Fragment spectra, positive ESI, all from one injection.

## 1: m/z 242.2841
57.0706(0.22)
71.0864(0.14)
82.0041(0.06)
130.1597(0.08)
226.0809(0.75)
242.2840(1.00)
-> Composition C16H36N+; not identified further. Observed at 10.4 min.

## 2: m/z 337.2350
55.0669(0.05)
162.8772(0.07)
279.1941(0.12) <C15H28NaO3+ (C3H6O lost)>
337.2349(1.00) <C18H34NaO4+ (precursor)>
-> Tentative composition C18H34NaO4+. Observed at 10.4 min.

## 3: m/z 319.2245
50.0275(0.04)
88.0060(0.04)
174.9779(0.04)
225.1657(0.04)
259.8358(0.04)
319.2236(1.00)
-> Tentative composition C18H32NaO3+. Another ion of the same compound would help confirm this. Observed at 10.5 min.

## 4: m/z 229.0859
57.0707(0.14)
61.0425(0.08)
105.0340(0.37) <C7H5O+>
151.0391(1.00) <C8H7O3+ (C6H6 lost)>
211.1263(0.19)
229.0860(0.84) <C14H13O3+ (precursor)>
-> Tentatively oxybenzone, COc1ccc(C(=O)c2ccccc2)c(O)c1 or a related isomer (C14H12O3, [M+H]+). Observed at 10.5 min.
Structure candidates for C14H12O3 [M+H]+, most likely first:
oxybenzone, COc1ccc(C(=O)c2ccccc2)c(O)c1 0.49
(2-hydroxy-5-methoxyphenyl)-phenylmethanone, COc1ccc(O)c(C(=O)c2ccccc2)c1 0.06
(4-hydroxy-3-methoxyphenyl)-phenylmethanone, COc1cc(C(=O)c2ccccc2)ccc1O 0.04
other 0.41

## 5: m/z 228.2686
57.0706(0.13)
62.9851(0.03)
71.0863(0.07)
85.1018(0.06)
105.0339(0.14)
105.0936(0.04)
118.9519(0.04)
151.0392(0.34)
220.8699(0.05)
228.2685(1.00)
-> Composition C15H34N+; not identified further. Observed at 10.5 min.

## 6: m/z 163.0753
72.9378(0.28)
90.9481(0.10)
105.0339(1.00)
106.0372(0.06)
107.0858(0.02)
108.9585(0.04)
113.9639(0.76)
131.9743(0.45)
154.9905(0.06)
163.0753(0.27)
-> Composition C10H11O2+; not identified further. Some main peaks are unassigned, so the spectrum may be mixed. Observed at 10.6 min.

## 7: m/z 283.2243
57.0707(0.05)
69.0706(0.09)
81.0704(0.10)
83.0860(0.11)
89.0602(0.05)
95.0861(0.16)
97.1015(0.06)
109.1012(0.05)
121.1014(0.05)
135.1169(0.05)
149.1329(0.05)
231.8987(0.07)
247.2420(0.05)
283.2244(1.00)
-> Not annotated. Observed at 10.6 min.

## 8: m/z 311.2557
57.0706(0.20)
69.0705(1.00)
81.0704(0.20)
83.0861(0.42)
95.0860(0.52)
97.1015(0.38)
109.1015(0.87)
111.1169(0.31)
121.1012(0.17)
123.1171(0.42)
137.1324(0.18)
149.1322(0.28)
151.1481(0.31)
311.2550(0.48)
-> No confident match or formula. Observed at 10.7 min.

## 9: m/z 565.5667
78.9412(0.04)
188.8316(0.04)
281.2946(0.32) <C18H37N2+>
282.2786(1.00) <C18H36NO+>
283.2820(0.09)
299.3057(0.18) <C18H39N2O+>
309.3268(0.32) <C20H41N2+>
310.3098(0.82) <C20H40NO+>
311.3134(0.13)
327.3373(0.19) <C20H43N2O+>
328.3395(0.05)
472.2467(0.04)
503.8374(0.04)
565.5667(0.07) <C36H73N2O2+ (precursor)>
-> Tentatively N-[2-(hexadecanoylamino)ethyl]octadecanamide, CCCCCCCCCCCCCCCCCC(=O)NCCNC(=O)CCCCCCCCCCCCCCC or a related isomer (C36H72N2O2, [M+H]+). Class: Fatty Acyls. Observed at 11.3 min.
Structure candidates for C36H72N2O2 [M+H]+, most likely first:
N-[2-(hexadecanoylamino)ethyl]octadecanamide, CCCCCCCCCCCCCCCCCC(=O)NCCNC(=O)CCCCCCCCCCCCCCC 0.43
other 0.57

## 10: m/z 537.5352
53.9330(0.05)
146.8265(0.07)
256.3035(0.07)
281.2949(0.26) <C18H37N2+>
282.2787(1.00) <C18H36NO+>
283.2839(0.09)
299.3058(0.12) <C18H39N2O+>
-> Tentatively N-[2-(hexadecanoylamino)ethyl]hexadecanamide, CCCCCCCCCCCCCCCC(=O)NCCNC(=O)CCCCCCCCCCCCCCC or a related isomer (C34H68N2O2, [M+H]+). Class: Fatty Acyls. Observed at 12.4 min.
Structure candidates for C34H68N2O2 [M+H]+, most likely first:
N-[2-(hexadecanoylamino)ethyl]hexadecanamide, CCCCCCCCCCCCCCCC(=O)NCCNC(=O)CCCCCCCCCCCCCCC 0.39
other 0.61

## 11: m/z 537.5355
281.2951(0.36) <C18H37N2+>
282.2787(1.00) <C18H36NO+>
283.2823(0.09)
299.3055(0.36) <C18H39N2O+>
300.3097(0.03)
537.5353(0.06) <C34H69N2O2+ (precursor)>
-> Tentatively N-[2-(hexadecanoylamino)ethyl]hexadecanamide, CCCCCCCCCCCCCCCC(=O)NCCNC(=O)CCCCCCCCCCCCCCC or a related isomer (C34H68N2O2, [M+H]+). Class: Fatty Acyls. Observed at 12.9 min.
Structure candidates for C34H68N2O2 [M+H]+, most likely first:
N-[2-(hexadecanoylamino)ethyl]hexadecanamide, CCCCCCCCCCCCCCCC(=O)NCCNC(=O)CCCCCCCCCCCCCCC 0.40
other 0.60

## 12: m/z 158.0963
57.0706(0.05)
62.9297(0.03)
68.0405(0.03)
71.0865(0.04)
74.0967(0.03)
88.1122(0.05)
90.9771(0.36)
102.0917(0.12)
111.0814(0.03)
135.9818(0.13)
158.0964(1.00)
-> No confident match or formula. Observed at 13.8 min.

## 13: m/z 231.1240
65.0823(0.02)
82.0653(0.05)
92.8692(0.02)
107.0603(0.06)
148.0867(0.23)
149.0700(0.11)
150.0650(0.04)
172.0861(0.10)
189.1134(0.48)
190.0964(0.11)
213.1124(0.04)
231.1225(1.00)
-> Precursor loses C2H2O to 189.1134. Ranked ion formulas (unconfirmed): C12H15N4O+ 0.43. Observed at 13.8 min.

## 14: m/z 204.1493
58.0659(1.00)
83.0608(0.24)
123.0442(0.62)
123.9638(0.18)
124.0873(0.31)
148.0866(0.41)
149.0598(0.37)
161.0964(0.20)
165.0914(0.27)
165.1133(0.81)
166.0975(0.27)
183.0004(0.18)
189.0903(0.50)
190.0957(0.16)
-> Precursor loses C4H8 to 148.0866. Observed at 13.8 min.

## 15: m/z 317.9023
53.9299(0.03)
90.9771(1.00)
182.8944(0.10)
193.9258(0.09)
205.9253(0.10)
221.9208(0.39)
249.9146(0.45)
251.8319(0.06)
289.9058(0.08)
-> Reads as inorganic or metal-containing ion. Observed at 13.8 min.

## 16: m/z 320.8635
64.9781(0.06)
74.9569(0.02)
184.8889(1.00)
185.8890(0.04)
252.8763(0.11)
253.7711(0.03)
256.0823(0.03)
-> Reads as inorganic or metal-containing ion. Observed at 13.8 min.

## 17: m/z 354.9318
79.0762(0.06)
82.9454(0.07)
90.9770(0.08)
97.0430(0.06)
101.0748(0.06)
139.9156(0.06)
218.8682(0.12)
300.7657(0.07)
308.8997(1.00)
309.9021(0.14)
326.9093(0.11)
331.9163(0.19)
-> Reads as inorganic or metal-containing ion. Observed at 13.9 min.

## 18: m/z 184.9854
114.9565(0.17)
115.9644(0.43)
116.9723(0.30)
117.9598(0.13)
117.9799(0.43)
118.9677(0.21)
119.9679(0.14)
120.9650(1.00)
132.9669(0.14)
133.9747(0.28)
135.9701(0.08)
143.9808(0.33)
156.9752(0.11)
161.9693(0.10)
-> Reads as inorganic or metal-containing ion. This scan alone may not settle the call. Observed at 14.0 min.

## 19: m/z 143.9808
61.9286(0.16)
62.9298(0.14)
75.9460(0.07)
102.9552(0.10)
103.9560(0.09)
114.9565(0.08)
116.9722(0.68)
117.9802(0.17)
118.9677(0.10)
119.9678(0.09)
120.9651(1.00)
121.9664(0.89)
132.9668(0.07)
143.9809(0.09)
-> Reads as inorganic or metal-containing ion. Observed at 14.1 min.

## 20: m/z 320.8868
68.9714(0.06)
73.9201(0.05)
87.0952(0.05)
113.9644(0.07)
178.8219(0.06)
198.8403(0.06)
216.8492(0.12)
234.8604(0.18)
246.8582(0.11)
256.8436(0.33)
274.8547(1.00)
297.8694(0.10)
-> Reads as inorganic or metal-containing ion. Observed at 14.1 min.

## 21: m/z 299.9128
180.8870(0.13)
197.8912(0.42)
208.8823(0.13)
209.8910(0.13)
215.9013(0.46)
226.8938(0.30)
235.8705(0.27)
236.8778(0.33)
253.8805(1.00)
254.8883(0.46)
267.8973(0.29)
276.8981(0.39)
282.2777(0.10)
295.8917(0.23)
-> Reads as inorganic or metal-containing ion. Observed at 14.2 min.

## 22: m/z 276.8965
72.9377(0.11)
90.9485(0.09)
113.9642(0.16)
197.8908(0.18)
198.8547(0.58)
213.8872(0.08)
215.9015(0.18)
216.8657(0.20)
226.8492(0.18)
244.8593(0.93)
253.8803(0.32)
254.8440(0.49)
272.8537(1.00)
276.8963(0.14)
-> Reads as inorganic or metal-containing ion. Observed at 14.2 min.

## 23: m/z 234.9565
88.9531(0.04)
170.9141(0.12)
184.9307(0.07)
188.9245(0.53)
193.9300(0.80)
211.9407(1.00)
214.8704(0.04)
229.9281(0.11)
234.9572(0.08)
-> Reads as inorganic or metal-containing ion. Observed at 14.2 min.

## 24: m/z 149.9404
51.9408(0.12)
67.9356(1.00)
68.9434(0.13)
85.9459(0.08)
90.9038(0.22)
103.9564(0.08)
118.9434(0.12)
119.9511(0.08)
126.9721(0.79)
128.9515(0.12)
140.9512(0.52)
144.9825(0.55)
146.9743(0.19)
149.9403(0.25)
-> Reads as inorganic or metal-containing ion. Observed at 14.3 min.

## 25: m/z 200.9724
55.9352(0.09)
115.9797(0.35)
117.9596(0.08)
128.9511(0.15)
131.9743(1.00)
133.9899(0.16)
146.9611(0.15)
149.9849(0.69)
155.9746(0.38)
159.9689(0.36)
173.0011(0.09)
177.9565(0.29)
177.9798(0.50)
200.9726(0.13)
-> Reads as inorganic or metal-containing ion. Observed at 14.3 min.

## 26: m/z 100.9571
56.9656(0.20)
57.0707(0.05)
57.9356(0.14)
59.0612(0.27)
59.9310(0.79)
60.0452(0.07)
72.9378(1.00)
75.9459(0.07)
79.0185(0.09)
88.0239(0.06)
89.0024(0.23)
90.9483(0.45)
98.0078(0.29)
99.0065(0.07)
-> Reads as inorganic or metal-containing ion. Observed at 14.3 min.

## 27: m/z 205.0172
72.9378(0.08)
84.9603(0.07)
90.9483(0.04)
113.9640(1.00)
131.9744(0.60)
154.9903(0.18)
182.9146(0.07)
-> Reads as inorganic or metal-containing ion. Observed at 14.4 min.

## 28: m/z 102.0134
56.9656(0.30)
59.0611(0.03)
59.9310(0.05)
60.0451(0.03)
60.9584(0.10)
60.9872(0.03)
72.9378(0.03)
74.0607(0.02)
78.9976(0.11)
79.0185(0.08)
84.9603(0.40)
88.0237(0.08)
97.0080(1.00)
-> Reads as inorganic or metal-containing ion. Observed at 14.7 min.

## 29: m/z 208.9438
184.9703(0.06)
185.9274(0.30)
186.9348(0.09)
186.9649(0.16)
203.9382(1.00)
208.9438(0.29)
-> Reads as inorganic or metal-containing ion. Observed at 14.9 min.

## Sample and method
Organism listed for the study: Rattus norvegicus
Instrument: Q Exactive
Study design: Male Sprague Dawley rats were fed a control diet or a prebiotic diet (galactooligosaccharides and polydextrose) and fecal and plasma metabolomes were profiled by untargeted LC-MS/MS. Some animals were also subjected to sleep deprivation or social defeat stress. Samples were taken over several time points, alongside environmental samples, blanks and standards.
Method: wash method
Data set: ONR Primary - Stool and Plasma
